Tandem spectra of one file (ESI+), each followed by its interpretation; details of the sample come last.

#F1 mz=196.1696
81.0702 1 C6H9+
84.0446 1 C4H6NO+
91.0546 2 C7H7+
95.0855 1 C7H11+
196.1693 100 C12H22NO+ (precursor)
-> Ion C12H22NO+, likely [M+H]+ of C12H21NO; structure open. RT = 223 s.
Structure candidates for C12H21NO [M+H]+, most likely first: Calyxamine B, CC(=O)C=C1CC(C)(C)NC(C)(C)C1 23%; CC12CCC(CC1=CC(N)O)C2(C)C 3%; N-[2-(4-methylcyclohex-3-en-1-yl)propan-2-yl]acetamide, CC(=O)NC(C)(C)C1CC=C(C)CC1 3%; something else 71%

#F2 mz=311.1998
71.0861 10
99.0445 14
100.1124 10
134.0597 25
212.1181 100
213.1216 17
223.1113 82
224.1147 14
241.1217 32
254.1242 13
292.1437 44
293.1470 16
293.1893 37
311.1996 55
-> Best ion formula, uncertain: C21H27O2+. RT = 225 s

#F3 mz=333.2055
107.0858 28 C8H11+
109.1015 11 C8H13+
125.0962 21 C8H13O+
153.0908 50 C9H13O2+
193.1222 10 C12H17O2+
207.1013 87 C12H15O3+
208.1047 10
225.1118 9 C12H17O4+
257.1534 9 C17H21O2+
263.1635 23 C16H23O3+
275.1638 100 C17H23O3+
276.1671 18
315.1952 7 C20H27O3+
315.2308 9
-> [M+H]+ of C20H28O4; a weak lead is Cannabichromanon, CCCCCc1cc(O)c2c(c1)OC(C)(C)C(CCC(C)=O)C2=O or something close to it. Class: Benzopyrans. RT = 224 s.
Structure candidates for C20H28O4 [M+H]+, most likely first: Cannabichromanon, CCCCCc1cc(O)c2c(c1)OC(C)(C)C(CCC(C)=O)C2=O 47%; something else 53%

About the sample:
Study organism: Water
Study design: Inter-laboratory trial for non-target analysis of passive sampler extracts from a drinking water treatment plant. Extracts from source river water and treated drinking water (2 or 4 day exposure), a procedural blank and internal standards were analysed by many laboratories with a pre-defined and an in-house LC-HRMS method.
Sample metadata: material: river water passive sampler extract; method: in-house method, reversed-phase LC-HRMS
